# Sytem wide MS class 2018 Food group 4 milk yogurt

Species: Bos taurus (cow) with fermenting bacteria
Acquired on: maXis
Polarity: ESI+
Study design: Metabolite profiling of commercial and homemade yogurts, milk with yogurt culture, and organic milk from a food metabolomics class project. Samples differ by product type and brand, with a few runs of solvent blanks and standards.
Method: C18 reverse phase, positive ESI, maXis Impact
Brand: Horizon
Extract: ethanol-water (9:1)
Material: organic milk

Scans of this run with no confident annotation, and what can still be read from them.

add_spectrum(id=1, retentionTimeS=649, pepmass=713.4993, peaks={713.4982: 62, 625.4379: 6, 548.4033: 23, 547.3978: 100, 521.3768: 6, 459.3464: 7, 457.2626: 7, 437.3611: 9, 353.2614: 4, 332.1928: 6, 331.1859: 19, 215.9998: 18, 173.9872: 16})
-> Probably SM 32:1;O2, C37H75N2O6P, as [M+K]+. This ion alone may not settle the call. Estimated probability 0.88.

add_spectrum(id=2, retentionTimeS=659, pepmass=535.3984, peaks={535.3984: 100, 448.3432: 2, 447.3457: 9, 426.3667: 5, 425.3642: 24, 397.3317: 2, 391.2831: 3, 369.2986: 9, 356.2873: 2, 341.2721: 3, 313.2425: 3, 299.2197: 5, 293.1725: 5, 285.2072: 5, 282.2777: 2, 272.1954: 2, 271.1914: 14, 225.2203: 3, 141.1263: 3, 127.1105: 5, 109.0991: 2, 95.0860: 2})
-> Tentative composition C30H56NaO6+.
Peak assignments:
95.0860 C7H11+
127.1105 C8H15O+
141.1263 C9H17O+
225.2203 C15H29O+
271.1914 C15H27O4+
285.2072 C16H29O4+
391.2831 C22H40NaO4+
397.3317 C24H45O4+
425.3642 C26H49O4+
535.3984 C30H56NaO6+ precursor

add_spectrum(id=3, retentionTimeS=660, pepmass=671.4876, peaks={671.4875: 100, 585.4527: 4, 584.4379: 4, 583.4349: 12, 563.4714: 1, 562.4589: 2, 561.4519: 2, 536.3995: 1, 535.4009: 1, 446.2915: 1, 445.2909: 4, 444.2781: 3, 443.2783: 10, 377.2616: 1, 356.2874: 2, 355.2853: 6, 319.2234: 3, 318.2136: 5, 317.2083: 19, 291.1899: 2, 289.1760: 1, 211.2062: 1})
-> Tentative composition C39H68NaO7+. Estimated probability 0.56.
Peak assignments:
211.2062 C14H27O+
289.1760 C16H26NaO3+
319.2234 C18H32NaO3+
355.2853 C21H39O4+
443.2783 C25H40NaO5+
535.4009 C32H55O6+
561.4519 C35H61O5+
585.4527 C37H61O5+ (C2H7NaO2 lost)
671.4875 C39H68NaO7+ precursor

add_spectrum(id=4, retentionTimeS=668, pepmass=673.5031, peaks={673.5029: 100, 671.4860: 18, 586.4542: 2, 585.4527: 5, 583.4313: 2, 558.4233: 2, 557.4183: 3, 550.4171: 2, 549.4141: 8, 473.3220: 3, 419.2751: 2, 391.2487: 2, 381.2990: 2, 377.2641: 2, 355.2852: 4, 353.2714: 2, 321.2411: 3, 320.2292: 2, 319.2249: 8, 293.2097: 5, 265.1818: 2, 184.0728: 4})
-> Tentative composition C39H70NaO7+. A better scan would help confirm this. Estimated probability 0.72.
Peak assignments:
184.0728 C9H12O4+•
355.2852 C21H39O4+
377.2641 C21H38NaO4+
391.2487 C23H35O5+
419.2751 C23H40NaO5+
473.3220 C27H46NaO5+
557.4183 C33H58NaO5+
558.4233 C33H59NaO5+•
585.4527 C37H61O5+ (C2H9NaO2 lost)
673.5029 C39H70NaO7+ precursor

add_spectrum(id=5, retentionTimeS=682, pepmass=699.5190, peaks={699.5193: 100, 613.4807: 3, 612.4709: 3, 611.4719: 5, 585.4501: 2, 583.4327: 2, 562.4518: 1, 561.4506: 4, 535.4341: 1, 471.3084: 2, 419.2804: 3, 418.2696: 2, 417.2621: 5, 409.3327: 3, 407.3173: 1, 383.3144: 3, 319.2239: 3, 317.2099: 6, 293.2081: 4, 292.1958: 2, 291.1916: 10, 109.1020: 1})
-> Small ions: 109.1020 C8H13+.

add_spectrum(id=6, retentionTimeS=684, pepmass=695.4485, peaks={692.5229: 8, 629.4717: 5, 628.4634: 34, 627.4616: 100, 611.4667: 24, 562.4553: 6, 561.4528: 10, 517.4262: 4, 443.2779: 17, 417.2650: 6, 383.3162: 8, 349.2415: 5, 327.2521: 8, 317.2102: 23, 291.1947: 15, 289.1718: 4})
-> Tentative formulas, best first: C32H70N2NaO8P2+ (score 0.09, explains 95%).

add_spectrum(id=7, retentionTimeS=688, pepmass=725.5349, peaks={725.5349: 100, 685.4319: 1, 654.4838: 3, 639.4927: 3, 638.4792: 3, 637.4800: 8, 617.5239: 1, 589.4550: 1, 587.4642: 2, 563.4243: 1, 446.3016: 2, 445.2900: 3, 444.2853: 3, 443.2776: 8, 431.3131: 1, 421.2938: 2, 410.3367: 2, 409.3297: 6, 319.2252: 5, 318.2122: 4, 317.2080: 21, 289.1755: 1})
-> C43H74NaO7+; most likely C43H74O7 as [M+Na]+. No structure assigned. Estimated probability 0.72.
Peak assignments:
289.1755 C16H26NaO3+
317.2080 C18H30NaO3+
445.2900 C25H42NaO5+
563.4243 C32H60NaO6+
589.4550 C38H62NaO3+
617.5239 C41H70NaO2+
725.5349 C43H74NaO7+ precursor

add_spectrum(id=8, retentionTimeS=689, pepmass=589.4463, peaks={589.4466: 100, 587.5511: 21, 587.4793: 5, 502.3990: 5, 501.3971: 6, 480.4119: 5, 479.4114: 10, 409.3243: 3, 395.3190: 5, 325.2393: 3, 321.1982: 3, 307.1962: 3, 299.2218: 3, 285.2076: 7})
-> Tentative composition C34H62NaO6+.

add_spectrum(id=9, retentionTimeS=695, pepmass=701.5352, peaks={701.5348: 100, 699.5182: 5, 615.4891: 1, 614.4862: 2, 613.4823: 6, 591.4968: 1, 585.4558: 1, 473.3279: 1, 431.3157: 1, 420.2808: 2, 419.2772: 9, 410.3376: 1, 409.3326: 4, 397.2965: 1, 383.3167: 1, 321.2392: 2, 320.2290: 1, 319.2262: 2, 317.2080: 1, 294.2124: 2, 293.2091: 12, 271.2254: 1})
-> Tentative composition C41H74NaO7+.
Peak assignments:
271.2254 C16H31O3+
319.2262 C20H31O3+
321.2392 C18H34NaO3+
383.3167 C23H43O4+
397.2965 C23H41O5+
409.3326 C25H45O4+
431.3157 C27H43O4+
701.5348 C41H74NaO7+ precursor

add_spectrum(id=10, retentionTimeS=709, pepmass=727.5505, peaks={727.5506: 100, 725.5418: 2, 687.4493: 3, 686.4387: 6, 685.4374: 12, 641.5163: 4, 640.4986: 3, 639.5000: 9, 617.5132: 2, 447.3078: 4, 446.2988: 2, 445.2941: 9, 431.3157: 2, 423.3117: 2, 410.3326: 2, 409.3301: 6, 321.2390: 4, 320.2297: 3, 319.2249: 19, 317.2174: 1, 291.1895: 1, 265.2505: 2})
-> Tentative composition C43H76NaO7+.
Peak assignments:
321.2390 C18H34NaO3+
423.3117 C25H43O5+
431.3157 C27H43O4+
639.5000 C41H67O5+ (C2H9NaO2 lost)
640.4986 C39H69NaO5+•
641.5163 C41H69O5+ (C2H7NaO2 lost)
727.5506 C43H76NaO7+ precursor

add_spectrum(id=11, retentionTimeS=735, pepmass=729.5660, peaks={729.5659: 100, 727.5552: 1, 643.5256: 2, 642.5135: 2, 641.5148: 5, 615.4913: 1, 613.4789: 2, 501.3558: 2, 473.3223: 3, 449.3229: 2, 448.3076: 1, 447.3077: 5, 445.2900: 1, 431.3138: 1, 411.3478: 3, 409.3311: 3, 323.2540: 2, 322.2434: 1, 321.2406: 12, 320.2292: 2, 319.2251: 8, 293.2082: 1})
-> Tentative composition C43H78NaO7+.
Peak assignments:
293.2082 C16H30NaO3+
323.2540 C18H36NaO3+
409.3311 C25H45O4+
411.3478 C25H47O4+
445.2900 C25H42NaO5+
473.3223 C27H46NaO5+
501.3558 C29H50NaO5+
613.4789 C37H66NaO5+
615.4913 C37H68NaO5+
642.5135 C39H71NaO5+•
729.5659 C43H78NaO7+ precursor

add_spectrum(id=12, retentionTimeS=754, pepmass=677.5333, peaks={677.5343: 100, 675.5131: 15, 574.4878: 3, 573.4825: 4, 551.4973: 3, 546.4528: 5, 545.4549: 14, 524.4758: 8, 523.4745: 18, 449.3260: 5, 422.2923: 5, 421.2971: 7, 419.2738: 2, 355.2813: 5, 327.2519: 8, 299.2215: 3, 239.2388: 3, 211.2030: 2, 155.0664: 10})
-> Tentative composition C39H74NaO7+.
Peak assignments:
155.0664 C6H12NaO3+
299.2215 C17H31O4+
419.2738 C23H40NaO5+
449.3260 C25H46NaO5+
523.4745 C33H63O4+
545.4549 C33H62NaO4+
551.4973 C33H68NaO4+
677.5343 C39H74NaO7+ precursor

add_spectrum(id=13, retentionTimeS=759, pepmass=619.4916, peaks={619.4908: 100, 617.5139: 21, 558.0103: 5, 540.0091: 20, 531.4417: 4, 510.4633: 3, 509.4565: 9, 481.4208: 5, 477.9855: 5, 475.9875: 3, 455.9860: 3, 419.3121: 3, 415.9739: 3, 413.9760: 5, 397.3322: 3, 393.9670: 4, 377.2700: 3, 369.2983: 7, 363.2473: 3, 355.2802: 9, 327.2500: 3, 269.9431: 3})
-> The ion is C36H68NaO6+.

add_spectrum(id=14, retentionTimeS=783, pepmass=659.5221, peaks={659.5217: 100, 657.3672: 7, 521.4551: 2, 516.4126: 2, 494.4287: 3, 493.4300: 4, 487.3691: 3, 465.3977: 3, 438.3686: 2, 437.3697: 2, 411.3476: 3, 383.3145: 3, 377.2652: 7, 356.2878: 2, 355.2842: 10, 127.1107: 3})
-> Tentative composition C39H72NaO6+.
Peak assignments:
127.1107 C8H15O+
355.2842 C21H39O4+
411.3476 C25H47O4+
659.5217 C39H72NaO6+ precursor

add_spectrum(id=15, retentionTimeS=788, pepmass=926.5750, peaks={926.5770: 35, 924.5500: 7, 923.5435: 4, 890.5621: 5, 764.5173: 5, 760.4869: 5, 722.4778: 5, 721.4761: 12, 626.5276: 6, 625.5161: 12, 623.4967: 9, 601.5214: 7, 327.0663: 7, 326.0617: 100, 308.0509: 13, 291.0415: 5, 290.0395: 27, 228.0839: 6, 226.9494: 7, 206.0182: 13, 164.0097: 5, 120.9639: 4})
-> C47H86NNaO13P+; most likely C47H86NO13P as [M+Na]+. No structure assigned. This ion alone may not settle the call. Estimated probability 0.88.
Peak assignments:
206.0182 C4H10NNaO5P+
228.0839 C8H15NNaO5+
290.0395 C8H14NNaO7P+
601.5214 C39H69O4+
764.5173 C41H76NNaO8P+
926.5770 C47H86NNaO13P+ precursor
